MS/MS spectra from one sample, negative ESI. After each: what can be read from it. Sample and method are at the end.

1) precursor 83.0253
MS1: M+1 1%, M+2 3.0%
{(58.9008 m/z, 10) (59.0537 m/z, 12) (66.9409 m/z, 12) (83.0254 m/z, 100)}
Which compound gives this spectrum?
Ion formula C3H3N2O-; adduct and structure open. Retention 33.3 min. Collision energy 37.

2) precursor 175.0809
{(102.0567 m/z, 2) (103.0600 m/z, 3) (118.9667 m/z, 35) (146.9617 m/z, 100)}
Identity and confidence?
Ion formula C7H12NO4-; adduct and structure open. The selected precursor is its M+1 isotope peak. The spectrum may be mixed. Retention 33.4 min. Collision energy 37.

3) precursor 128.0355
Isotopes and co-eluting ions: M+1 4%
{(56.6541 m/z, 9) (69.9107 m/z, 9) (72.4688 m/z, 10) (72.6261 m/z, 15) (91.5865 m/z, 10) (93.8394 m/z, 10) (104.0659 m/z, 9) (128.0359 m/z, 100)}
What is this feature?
Ion formula C5H6NO3-; adduct and structure open. This scan alone may not settle the call. Retention 33.1 min. Collision energy 37.

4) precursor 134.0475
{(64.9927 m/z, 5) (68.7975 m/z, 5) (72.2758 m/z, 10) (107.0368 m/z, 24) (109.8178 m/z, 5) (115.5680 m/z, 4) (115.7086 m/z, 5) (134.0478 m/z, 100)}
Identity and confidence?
Ion formula C5H4N5-; adduct and structure open. This scan alone may not settle the call. Retention 33.4 min. Collision energy 37.

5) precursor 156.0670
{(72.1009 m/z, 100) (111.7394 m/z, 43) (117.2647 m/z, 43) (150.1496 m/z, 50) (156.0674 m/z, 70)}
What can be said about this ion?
Ion formula C7H10NO3-; adduct and structure open. Another ion of the same compound would help confirm this. Much of the strong signal is not assigned to this ion. Retention 33.8 min. Collision energy 37.

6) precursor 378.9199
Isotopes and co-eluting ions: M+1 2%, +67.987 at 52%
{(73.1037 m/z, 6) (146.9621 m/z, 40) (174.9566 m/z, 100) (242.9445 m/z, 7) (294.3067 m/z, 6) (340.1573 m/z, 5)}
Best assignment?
Likely inorganic or metal-containing ion. Retention 33.3 min. Collision energy 37.

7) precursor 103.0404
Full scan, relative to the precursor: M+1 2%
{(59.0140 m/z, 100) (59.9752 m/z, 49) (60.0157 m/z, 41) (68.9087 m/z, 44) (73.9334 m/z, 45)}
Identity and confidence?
Ion formula C4H7O3-; adduct and structure open. Much of the strong signal is not assigned to this ion. Retention 33.3 min. Collision energy 37.

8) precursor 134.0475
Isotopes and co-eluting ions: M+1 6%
{(68.2816 m/z, 5) (84.6866 m/z, 4) (90.7346 m/z, 5) (107.0368 m/z, 29) [C4H3N4- (HCN lost)] (107.9893 m/z, 5) (134.0477 m/z, 100) [C5H4N5- (precursor)]}
Best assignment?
Ion C5H4N5-, likely [M-H]- of C5H5N5; structure open. This scan alone may not settle the call. Retention 33.8 min. Collision energy 37.
Structure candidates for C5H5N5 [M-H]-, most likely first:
- Adenine, Nc1nc[nH]c2ncnc1-2: 0.45
- 1H-Pyrazolo[3,4-d]pyrimidin-4-amine, Nc1ncnc2[nH]ncc12: 0.12
- other: 0.43

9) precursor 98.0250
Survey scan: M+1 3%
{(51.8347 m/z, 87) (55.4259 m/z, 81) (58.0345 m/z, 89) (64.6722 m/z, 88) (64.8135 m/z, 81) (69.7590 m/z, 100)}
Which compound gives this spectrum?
Best ion formula, uncertain: C4H4NO2-. Another ion of the same compound would help confirm this. Much of the strong signal is not assigned to this ion. Retention 33.3 min. Collision energy 37.

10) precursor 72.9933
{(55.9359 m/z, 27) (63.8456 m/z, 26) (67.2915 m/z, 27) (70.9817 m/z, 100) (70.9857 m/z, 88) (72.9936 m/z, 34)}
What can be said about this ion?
Ion formula C2HO3-; adduct and structure open. Much of the strong signal is not assigned to this ion. Retention 33.2 min. Collision energy 37.

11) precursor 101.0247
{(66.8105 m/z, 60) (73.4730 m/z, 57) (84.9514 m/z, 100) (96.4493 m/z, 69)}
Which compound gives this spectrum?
Best ion formula, uncertain: C4H5O3-. This scan alone may not settle the call. The spectrum may be mixed. Retention 33.2 min. Collision energy 37.

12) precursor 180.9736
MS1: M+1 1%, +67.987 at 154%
{(72.6018 m/z, 16) (75.8472 m/z, 12) (76.3193 m/z, 11) (112.9860 m/z, 100) [C2F3O2- (CHNaO2 lost)] (129.2250 m/z, 12) (136.9839 m/z, 17) [C2HF3NaO2- (CO2 lost)] (138.1145 m/z, 12)}
What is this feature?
Likely Trifluoroacetic acid, O=C(O)C(F)(F)F (C2HF3O2, [M-H+HCOONa]-). Another ion of the same compound would help confirm this. Retention 33.1 min. Collision energy 37.

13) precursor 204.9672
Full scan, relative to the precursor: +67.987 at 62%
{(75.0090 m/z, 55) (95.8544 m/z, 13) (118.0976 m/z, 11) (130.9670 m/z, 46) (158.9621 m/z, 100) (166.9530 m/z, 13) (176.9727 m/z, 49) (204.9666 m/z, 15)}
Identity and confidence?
Likely inorganic or metal-containing ion. Retention 33.2 min. Collision energy 37.

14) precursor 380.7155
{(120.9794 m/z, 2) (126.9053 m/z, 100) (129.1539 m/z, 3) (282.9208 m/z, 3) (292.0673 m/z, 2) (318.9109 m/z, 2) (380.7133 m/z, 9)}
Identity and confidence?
Likely inorganic or metal-containing ion. Retention 33.1 min. Collision energy 37.

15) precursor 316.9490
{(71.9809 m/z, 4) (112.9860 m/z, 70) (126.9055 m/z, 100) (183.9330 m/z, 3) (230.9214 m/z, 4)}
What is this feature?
Likely inorganic or metal-containing ion. The spectrum may be mixed. Retention 33.2 min. Collision energy 37.

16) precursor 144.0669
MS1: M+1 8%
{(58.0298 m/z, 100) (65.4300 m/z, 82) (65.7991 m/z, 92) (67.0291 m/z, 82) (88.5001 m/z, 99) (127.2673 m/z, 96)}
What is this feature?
Ion formula C6H10NO3-; adduct and structure open. This scan alone may not settle the call. Much of the strong signal is not assigned to this ion. Retention 33.8 min. Collision energy 37.

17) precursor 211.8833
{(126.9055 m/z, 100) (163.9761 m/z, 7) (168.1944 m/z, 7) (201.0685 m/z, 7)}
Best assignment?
Likely inorganic or metal-containing ion. Retention 33.1 min. Collision energy 37.

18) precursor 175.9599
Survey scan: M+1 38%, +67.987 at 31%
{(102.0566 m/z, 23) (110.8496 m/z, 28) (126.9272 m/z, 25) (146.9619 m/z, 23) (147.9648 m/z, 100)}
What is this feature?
Likely inorganic or metal-containing ion. Retention 33.2 min. Collision energy 37.

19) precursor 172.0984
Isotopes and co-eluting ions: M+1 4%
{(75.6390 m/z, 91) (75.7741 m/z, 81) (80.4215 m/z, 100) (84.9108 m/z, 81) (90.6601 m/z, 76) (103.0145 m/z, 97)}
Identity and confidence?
Ion formula C8H14NO3-; adduct and structure open. This scan alone may not settle the call. Much of the strong signal is not assigned to this ion. Retention 33.3 min. Collision energy 37.

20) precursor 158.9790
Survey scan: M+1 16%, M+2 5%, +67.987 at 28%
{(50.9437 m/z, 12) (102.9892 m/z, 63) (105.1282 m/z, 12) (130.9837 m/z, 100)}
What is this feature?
Probably not a sample metabolite as such: magnesium adduct ion, MgC3H3O6-. This scan alone may not settle the call. Retention 33.2 min. Collision energy 37.

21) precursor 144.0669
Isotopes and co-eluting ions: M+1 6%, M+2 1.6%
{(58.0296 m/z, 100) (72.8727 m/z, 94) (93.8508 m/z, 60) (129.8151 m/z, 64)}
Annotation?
Ion formula C6H10NO3-; adduct and structure open. This scan alone may not settle the call. Much of the strong signal is not assigned to this ion. Retention 33.4 min. Collision energy 37.

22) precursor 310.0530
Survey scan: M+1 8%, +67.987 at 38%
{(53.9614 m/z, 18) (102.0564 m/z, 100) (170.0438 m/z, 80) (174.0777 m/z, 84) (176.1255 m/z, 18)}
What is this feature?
Tentative formulas, best first: C8H12N3O10-, score 0.15. Retention 33.1 min. Collision energy 37.

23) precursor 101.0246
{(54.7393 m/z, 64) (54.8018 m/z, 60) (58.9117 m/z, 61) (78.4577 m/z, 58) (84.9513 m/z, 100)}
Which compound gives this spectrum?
Best ion formula, uncertain: C4H5O3-. Another ion of the same compound would help confirm this. The spectrum may be mixed. Retention 33.8 min. Collision energy 37.

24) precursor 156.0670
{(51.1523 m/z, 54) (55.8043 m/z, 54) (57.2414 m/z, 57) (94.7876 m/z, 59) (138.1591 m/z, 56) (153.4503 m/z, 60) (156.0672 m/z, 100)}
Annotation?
Ion formula C7H10NO3-; adduct and structure open. Another ion of the same compound would help confirm this. Much of the strong signal is not assigned to this ion. Retention 33.4 min. Collision energy 37.

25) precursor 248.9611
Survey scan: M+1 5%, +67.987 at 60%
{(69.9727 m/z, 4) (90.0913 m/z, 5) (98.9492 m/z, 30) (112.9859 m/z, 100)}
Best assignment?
Likely inorganic or metal-containing ion. Retention 33.1 min. Collision energy 37.

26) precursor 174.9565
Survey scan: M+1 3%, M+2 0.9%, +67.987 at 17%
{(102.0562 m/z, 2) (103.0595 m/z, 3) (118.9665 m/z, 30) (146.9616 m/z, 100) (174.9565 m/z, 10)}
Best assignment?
Likely inorganic or metal-containing ion. Retention 33.3 min. Collision energy 37.

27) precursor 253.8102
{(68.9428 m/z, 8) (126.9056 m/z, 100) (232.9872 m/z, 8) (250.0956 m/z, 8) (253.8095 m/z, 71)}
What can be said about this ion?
Likely inorganic or metal-containing ion. Retention 33.6 min. Collision energy 37.

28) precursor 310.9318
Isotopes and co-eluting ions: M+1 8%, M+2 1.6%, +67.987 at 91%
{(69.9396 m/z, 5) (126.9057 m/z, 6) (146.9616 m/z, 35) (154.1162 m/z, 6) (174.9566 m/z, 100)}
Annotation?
Likely inorganic or metal-containing ion. This scan alone may not settle the call. Retention 33.3 min. Collision energy 37.

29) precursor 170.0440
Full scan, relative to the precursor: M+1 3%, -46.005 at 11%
{(61.3664 m/z, 6) (63.8843 m/z, 5) (65.5323 m/z, 6) (89.1637 m/z, 6) (102.0564 m/z, 100) [C4H8NO2- (CHNaO2 lost)] (151.8745 m/z, 6) (156.2675 m/z, 6)}
Which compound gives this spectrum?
Best ion formula, uncertain: C5H9NNaO4-. Another ion of the same compound would help confirm this. Retention 33.5 min. Collision energy 37.

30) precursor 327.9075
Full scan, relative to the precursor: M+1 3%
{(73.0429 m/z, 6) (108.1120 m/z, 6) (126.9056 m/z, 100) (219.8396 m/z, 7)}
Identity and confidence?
Likely inorganic or metal-containing ion. Retention 33.1 min. Collision energy 37.

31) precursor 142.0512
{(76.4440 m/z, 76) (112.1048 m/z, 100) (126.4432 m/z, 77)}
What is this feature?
Best ion formula, uncertain: C6H8NO3-. Another ion of the same compound would help confirm this. Much of the strong signal is not assigned to this ion. Retention 33.3 min. Collision energy 37.

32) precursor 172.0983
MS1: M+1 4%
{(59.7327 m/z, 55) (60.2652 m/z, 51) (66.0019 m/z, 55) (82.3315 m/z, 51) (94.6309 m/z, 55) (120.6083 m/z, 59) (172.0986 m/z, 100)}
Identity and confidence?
Ion formula C8H14NO3-; adduct and structure open. This scan alone may not settle the call. Much of the strong signal is not assigned to this ion. Retention 33.8 min. Collision energy 37.

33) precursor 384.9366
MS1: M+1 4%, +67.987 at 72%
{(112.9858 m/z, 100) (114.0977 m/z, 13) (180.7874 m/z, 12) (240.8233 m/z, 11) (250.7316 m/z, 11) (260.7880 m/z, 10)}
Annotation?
Likely inorganic or metal-containing ion. Retention 33.6 min. Collision energy 37.

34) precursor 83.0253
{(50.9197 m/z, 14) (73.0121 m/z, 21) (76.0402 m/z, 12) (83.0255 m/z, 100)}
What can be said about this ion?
Ion formula C3H3N2O-; adduct and structure open. Retention 33.8 min. Collision energy 37.

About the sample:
Species: Mus musculus
Mass spectrometer: Thermo Q Exactive Plus Orbitrap
Treatment: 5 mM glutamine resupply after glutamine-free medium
Material: primary hepatocytes
Time: 60 min after glutamine
Genotype: wild type
Sample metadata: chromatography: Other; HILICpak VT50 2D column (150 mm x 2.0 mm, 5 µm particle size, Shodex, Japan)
Study: GLS2KO vs WT mouse hepatocytes
